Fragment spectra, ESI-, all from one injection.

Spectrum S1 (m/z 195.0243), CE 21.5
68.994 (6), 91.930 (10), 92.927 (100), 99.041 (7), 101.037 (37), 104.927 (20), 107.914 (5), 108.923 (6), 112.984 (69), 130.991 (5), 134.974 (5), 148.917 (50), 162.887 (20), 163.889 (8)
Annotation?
Reads as inorganic or metal-containing ion. Confidence 0.80. The spectrum may be mixed. Eluted at 25.9 min.

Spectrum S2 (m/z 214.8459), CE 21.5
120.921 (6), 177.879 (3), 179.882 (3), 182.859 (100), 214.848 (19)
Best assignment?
Reads as inorganic or metal-containing ion. This scan alone may not settle the call. Confidence 0.78. The spectrum may be mixed. Eluted at 25.7 min.

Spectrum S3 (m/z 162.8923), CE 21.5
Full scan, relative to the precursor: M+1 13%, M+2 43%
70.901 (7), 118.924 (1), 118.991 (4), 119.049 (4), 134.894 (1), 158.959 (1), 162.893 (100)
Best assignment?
Reads as inorganic or metal-containing ion. Confidence 0.80. Eluted at 25.9 min.

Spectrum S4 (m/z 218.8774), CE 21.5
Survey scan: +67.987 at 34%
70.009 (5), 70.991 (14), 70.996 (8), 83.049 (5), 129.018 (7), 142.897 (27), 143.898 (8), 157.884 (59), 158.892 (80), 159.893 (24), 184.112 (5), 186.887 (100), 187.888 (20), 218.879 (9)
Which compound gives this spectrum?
Reads as inorganic or metal-containing ion. Confidence 0.80. Eluted at 25.9 min.

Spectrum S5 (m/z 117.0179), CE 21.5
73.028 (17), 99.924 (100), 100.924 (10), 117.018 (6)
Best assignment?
Reads as inorganic or metal-containing ion. Confidence 0.80. The spectrum may be mixed. Eluted at 25.8 min.

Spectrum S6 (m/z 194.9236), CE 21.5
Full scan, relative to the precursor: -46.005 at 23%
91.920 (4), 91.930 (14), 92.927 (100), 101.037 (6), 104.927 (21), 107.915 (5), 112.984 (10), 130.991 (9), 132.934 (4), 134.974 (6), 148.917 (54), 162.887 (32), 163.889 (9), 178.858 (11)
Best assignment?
Reads as inorganic or metal-containing ion. Confidence 0.80. Eluted at 25.8 min.

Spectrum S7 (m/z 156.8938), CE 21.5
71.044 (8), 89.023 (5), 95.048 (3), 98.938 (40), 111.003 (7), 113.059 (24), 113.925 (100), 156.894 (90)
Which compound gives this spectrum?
Reads as inorganic or metal-containing ion. Confidence 0.80. The spectrum may be mixed. Eluted at 25.8 min.

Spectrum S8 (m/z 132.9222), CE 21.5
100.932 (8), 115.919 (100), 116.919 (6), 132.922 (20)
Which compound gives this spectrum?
Reads as inorganic or metal-containing ion. This scan alone may not settle the call. Confidence 0.78. Eluted at 25.8 min.

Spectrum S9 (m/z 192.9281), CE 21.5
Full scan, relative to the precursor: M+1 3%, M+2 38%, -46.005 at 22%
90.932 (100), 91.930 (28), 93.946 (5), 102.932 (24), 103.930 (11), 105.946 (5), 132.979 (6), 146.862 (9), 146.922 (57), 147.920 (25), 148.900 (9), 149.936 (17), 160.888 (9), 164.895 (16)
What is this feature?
Reads as inorganic or metal-containing ion. Confidence 0.80. Eluted at 25.8 min.

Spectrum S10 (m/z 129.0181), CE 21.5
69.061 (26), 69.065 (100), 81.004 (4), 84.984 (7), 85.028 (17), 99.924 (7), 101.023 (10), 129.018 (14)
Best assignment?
Reads as inorganic or metal-containing ion. This scan alone may not settle the call. Confidence 0.78. The spectrum may be mixed. Eluted at 25.8 min.

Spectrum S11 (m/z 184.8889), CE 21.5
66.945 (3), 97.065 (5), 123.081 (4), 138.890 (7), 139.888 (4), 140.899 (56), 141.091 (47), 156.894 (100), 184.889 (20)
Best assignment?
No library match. No formula scored well. Mass differences fit CO to 156.894, CO2 to 140.899. The spectrum may be mixed. Eluted at 25.7 min.

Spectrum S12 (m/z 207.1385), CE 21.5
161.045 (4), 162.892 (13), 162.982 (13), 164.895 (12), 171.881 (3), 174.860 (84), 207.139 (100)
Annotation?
Reads as inorganic or metal-containing ion. Confidence 0.80. The spectrum may be mixed. Eluted at 25.8 min.

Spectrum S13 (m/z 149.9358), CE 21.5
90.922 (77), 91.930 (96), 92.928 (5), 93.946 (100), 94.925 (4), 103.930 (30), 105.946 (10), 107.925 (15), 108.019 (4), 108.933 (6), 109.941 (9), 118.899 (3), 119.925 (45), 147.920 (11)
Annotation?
Reads as inorganic or metal-containing ion. Confidence 0.80. Eluted at 25.9 min.

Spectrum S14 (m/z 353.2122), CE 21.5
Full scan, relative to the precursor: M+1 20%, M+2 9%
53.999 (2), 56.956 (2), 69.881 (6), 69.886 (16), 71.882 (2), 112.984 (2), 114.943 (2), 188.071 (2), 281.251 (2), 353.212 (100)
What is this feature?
Tentative composition C23H29O3-. This scan alone may not settle the call. Eluted at 25.9 min.

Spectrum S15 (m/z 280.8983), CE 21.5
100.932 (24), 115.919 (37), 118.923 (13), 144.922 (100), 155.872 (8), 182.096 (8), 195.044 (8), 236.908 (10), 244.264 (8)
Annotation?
Reads as inorganic or metal-containing ion. Confidence 0.80. Eluted at 25.9 min.

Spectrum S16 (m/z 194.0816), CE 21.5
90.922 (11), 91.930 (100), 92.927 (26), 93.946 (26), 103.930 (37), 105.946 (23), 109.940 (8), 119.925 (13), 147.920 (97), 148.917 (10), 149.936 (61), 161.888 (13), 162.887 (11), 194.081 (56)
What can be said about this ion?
Reads as inorganic or metal-containing ion. Confidence 0.80. The spectrum may be mixed. Eluted at 25.8 min.

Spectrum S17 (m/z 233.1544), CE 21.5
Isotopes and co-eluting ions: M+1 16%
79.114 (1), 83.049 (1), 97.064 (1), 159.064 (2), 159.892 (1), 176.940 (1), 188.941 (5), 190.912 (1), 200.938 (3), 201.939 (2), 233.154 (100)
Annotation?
Reads as inorganic or metal-containing ion. This scan alone may not settle the call. Confidence 0.78. Eluted at 25.8 min.

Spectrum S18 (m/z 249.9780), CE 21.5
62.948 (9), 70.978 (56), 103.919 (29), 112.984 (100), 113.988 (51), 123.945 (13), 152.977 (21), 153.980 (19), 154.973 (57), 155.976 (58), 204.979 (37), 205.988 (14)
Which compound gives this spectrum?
Reads as inorganic or metal-containing ion. Confidence 0.80. The spectrum may be mixed. Eluted at 25.9 min.

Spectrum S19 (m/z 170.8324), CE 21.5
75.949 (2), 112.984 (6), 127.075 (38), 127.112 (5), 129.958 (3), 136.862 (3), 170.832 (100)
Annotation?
Reads as inorganic or metal-containing ion. This scan alone may not settle the call. Confidence 0.78. The spectrum may be mixed. Eluted at 25.9 min.

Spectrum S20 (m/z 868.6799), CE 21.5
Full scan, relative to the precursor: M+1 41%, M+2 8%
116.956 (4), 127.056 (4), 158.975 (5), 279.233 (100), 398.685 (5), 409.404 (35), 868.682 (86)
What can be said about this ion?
Tentative composition C50H95NO8P-. Eluted at 25.8 min.
Peaks: 279.233 C18H31O2- | 409.404 C27H53O2- | 868.682 C50H95NO8P- precursor

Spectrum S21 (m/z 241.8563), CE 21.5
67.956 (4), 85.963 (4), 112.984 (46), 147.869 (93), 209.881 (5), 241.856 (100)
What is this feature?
Reads as inorganic or metal-containing ion. This scan alone may not settle the call. Confidence 0.78. Eluted at 25.9 min.

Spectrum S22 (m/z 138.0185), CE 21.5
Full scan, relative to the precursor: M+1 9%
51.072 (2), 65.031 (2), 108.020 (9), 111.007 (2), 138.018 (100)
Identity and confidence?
Reads as inorganic or metal-containing ion. This scan alone may not settle the call. Confidence 0.78. Eluted at 25.9 min.

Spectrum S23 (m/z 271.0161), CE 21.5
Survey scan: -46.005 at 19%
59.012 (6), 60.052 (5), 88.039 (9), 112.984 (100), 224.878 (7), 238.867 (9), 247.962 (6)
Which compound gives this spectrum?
Reads as inorganic or metal-containing ion. Confidence 0.80. Eluted at 25.8 min.

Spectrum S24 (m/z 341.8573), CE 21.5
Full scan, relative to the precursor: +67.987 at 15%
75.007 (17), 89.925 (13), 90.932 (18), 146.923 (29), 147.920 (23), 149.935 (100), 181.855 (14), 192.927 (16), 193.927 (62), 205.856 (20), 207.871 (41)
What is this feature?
Reads as inorganic or metal-containing ion. Confidence 0.80. Eluted at 25.8 min.

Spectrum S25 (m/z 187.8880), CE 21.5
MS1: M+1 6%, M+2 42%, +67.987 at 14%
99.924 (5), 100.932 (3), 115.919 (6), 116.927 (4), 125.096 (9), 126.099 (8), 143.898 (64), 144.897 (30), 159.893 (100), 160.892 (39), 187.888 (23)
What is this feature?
Reads as inorganic or metal-containing ion. Confidence 0.80. Eluted at 25.9 min.

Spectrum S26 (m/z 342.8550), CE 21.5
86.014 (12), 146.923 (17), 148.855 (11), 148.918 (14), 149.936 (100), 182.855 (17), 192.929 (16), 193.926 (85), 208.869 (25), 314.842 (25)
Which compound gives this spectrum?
Reads as inorganic or metal-containing ion. Confidence 0.80. Eluted at 25.8 min.

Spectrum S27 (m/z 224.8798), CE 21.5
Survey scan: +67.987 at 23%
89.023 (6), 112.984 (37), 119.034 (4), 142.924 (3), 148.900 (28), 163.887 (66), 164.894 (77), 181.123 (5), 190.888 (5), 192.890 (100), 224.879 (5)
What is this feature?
Reads as inorganic or metal-containing ion. Confidence 0.80. Eluted at 25.9 min.

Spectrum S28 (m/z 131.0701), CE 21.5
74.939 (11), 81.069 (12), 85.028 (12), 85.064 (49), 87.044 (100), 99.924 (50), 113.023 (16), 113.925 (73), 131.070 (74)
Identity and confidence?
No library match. No formula scored well. Mass differences fit CH2O2 to 85.064. The spectrum may be mixed. Eluted at 25.8 min.

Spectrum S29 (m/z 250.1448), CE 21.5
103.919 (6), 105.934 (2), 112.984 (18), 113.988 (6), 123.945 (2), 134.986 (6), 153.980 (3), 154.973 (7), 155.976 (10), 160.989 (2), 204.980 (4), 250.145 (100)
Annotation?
Reads as inorganic or metal-containing ion. Confidence 0.80. The spectrum may be mixed. Eluted at 25.8 min.

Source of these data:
Organism or sample type: Solanum lycopersicum
Instrument: Thermo Q Exactive Plus Orbitrap
Study design: Lipidome of tomato roots under hypoxia (48 h waterlogging) compared with control plants, analysed by reversed-phase LC-MS/MS. Nine biological replicates per condition, each injected as technical replicates in two polarity runs.
Extract: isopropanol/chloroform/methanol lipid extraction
Method: C30 reversed phase, negative mode
Treatment: hypoxia (48 h waterlogging)
Material: roots
Strain: Moneymaker
Study: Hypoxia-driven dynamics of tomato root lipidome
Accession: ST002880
